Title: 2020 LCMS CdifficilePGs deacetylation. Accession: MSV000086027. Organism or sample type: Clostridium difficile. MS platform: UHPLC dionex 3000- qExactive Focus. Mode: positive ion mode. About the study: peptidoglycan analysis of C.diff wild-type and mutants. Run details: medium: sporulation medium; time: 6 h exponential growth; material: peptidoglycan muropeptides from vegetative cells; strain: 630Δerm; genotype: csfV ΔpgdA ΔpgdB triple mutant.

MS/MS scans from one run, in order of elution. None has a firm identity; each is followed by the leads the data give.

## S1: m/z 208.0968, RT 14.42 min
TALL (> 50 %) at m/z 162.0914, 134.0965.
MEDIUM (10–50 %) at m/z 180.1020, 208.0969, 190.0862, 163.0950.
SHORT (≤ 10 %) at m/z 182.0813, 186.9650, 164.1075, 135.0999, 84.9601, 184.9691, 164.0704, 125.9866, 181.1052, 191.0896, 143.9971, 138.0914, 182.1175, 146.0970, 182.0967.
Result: Peaks explained: 190.0862 C11H12NO2+, 182.0813 C9H12NO3+, 180.1020 C10H14NO2+, 164.1075 C10H14NO+, 162.0914 C10H12NO+, 134.0965 C9H12N+. Likely formula C11H13NO3 ([M+H]+, ion C11H14NO3+).

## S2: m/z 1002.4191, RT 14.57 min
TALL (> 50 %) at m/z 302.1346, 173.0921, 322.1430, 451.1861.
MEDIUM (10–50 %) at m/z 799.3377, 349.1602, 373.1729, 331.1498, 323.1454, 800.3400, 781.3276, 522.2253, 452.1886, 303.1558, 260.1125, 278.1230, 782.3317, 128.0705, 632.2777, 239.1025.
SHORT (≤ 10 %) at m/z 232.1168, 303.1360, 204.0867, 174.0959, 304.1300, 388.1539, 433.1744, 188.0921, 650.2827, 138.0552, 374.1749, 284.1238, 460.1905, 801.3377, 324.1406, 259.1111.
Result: By mass alone: 173.0921 C7H13N2O3+, 138.0552 C7H8NO2+, 128.0705 C6H10NO2+. No formula scored well. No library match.

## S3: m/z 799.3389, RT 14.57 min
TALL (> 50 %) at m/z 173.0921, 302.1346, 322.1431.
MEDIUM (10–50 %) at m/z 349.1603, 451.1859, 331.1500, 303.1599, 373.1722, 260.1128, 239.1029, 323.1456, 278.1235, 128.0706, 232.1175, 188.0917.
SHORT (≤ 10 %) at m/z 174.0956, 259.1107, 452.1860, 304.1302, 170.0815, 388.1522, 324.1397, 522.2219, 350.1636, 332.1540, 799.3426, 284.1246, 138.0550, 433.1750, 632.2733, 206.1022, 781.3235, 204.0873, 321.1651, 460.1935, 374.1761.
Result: By mass alone: 173.0921 C7H13N2O3+, 170.0815 C8H12NO3+, 128.0706 C6H10NO2+. No formula scored well. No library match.

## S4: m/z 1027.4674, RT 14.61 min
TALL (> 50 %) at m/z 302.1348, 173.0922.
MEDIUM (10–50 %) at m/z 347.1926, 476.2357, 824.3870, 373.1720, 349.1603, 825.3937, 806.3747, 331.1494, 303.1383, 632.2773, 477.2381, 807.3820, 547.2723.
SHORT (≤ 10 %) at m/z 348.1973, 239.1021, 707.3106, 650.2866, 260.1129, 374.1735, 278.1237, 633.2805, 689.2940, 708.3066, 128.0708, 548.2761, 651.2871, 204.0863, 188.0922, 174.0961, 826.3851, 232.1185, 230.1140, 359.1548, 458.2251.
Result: By mass alone: 173.0922 C7H13N2O3+, 128.0708 C6H10NO2+. No formula scored well. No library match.

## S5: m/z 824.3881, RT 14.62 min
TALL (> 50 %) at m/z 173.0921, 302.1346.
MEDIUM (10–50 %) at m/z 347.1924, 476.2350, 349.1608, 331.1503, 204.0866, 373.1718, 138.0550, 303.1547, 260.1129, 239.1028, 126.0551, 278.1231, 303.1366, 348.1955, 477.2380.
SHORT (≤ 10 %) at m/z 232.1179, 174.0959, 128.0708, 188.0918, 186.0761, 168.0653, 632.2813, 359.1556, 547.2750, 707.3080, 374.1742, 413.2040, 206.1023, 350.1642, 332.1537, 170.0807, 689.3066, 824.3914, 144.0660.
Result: By mass alone: 173.0921 C7H13N2O3+, 138.0550 C7H8NO2+, 128.0708 C6H10NO2+, 126.0551 C6H8NO2+. No formula scored well. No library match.

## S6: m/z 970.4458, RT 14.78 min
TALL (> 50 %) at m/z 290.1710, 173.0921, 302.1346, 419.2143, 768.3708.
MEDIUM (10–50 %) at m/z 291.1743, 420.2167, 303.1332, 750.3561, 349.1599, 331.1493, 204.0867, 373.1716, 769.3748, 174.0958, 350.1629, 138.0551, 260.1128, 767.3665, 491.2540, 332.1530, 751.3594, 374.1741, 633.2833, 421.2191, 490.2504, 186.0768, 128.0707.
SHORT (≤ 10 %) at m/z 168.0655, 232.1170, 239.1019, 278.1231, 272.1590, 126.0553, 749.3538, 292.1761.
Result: By mass alone: 173.0921 C7H13N2O3+, 168.0655 C8H10NO3+, 138.0551 C7H8NO2+, 128.0707 C6H10NO2+, 126.0553 C6H8NO2+. No formula scored well. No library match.

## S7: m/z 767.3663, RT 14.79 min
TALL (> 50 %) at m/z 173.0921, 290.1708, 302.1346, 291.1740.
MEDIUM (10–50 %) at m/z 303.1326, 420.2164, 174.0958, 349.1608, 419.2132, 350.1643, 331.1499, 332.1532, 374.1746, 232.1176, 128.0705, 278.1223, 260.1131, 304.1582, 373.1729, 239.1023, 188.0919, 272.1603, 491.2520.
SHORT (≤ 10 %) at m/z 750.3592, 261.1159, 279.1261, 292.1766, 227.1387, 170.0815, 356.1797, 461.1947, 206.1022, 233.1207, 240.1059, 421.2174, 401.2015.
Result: By mass alone: 173.0921 C7H13N2O3+, 170.0815 C8H12NO3+, 128.0705 C6H10NO2+. No formula scored well. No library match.

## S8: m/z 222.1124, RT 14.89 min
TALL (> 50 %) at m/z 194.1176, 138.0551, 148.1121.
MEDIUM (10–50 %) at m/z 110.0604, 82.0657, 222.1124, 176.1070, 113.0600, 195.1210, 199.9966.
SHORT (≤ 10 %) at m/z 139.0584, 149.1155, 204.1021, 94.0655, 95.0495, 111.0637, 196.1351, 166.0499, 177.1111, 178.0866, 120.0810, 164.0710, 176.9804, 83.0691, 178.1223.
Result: Main product ions: 194.1176 C11H16NO2+, 176.1070 C11H14NO+, 148.1121 C10H14N+, 138.0551 C7H8NO2+, 110.0604 C6H8NO+, 82.0657 C5H8N+. Likely formula C12H15NO3 ([M+H]+, ion C12H16NO3+).

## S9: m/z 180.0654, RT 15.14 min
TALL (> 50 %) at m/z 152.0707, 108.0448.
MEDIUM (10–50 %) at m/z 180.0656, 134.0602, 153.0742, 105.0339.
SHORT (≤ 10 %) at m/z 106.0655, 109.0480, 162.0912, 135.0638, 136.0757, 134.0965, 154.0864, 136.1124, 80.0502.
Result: Assigned ions: 152.0707 C8H10NO2+, 134.0602 C8H8NO+, 108.0448 C6H6NO+, 106.0655 C7H8N+, 105.0339 C7H5O+. Likely formula C9H9NO3 ([M+H]+, ion C9H10NO3+).

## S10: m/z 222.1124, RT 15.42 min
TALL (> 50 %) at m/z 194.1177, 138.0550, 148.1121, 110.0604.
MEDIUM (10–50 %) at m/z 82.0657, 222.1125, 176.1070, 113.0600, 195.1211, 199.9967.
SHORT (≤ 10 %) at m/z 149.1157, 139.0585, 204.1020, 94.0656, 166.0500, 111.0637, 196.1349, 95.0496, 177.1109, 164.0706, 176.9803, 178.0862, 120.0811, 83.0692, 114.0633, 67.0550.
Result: Main product ions: 194.1177 C11H16NO2+, 138.0550 C7H8NO2+. Likely formula C12H15NO3 ([M+H]+, ion C12H16NO3+).

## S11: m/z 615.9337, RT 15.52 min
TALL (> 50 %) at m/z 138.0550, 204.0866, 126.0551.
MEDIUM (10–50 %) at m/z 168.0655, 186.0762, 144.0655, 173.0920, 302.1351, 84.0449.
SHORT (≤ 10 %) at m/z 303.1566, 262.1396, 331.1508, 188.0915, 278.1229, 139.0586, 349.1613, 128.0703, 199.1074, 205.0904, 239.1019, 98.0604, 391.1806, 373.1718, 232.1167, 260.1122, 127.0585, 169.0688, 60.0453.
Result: By mass alone: 173.0920 C7H13N2O3+, 168.0655 C8H10NO3+, 144.0655 C6H10NO3+, 138.0550 C7H8NO2+, 126.0551 C6H8NO2+, 98.0604 C5H8NO+, 84.0449 C4H6NO+. No formula scored well. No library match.

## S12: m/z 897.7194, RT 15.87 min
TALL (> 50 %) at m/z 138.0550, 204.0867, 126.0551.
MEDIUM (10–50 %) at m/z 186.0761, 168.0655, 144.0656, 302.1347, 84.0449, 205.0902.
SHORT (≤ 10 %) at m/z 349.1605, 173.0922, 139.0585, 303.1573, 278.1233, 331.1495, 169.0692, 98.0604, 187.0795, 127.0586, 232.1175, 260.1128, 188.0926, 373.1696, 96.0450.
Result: By mass alone: 173.0922 C7H13N2O3+, 168.0655 C8H10NO3+, 144.0656 C6H10NO3+, 138.0550 C7H8NO2+, 126.0551 C6H8NO2+, 84.0449 C4H6NO+. No formula scored well. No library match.

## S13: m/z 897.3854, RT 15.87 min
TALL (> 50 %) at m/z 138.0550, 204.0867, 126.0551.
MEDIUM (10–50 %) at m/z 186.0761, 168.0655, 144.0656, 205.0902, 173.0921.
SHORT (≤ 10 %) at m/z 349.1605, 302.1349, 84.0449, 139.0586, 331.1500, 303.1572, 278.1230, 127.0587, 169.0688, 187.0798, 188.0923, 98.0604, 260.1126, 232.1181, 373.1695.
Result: By mass alone: 173.0921 C7H13N2O3+, 168.0655 C8H10NO3+, 144.0656 C6H10NO3+, 138.0550 C7H8NO2+, 126.0551 C6H8NO2+, 84.0449 C4H6NO+. No formula scored well. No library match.

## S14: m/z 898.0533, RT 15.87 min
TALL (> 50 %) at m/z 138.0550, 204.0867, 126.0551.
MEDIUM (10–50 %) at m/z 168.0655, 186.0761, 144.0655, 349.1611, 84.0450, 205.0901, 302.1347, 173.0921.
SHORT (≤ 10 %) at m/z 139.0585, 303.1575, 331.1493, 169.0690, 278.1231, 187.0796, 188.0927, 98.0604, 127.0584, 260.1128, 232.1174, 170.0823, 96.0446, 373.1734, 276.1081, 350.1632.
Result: By mass alone: 173.0921 C7H13N2O3+, 168.0655 C8H10NO3+, 144.0655 C6H10NO3+, 138.0550 C7H8NO2+, 126.0551 C6H8NO2+, 84.0450 C4H6NO+. No formula scored well. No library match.

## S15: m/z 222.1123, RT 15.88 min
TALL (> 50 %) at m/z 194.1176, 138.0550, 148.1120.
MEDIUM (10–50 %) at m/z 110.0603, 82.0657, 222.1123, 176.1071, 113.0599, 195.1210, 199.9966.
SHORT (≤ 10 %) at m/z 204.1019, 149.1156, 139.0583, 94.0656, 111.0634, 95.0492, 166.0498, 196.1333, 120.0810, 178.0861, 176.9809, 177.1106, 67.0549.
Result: Peaks explained: 194.1176 C11H16NO2+, 148.1120 C10H14N+, 138.0550 C7H8NO2+. Likely formula C12H15NO3 ([M+H]+, ion C12H16NO3+).

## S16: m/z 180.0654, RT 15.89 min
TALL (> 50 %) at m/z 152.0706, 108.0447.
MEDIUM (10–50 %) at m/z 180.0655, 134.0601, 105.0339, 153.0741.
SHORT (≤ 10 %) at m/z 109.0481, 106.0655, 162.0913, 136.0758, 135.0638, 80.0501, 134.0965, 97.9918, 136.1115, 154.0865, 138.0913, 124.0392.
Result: Likely formula C9H9NO3 ([M+H]+, ion C9H10NO3+).
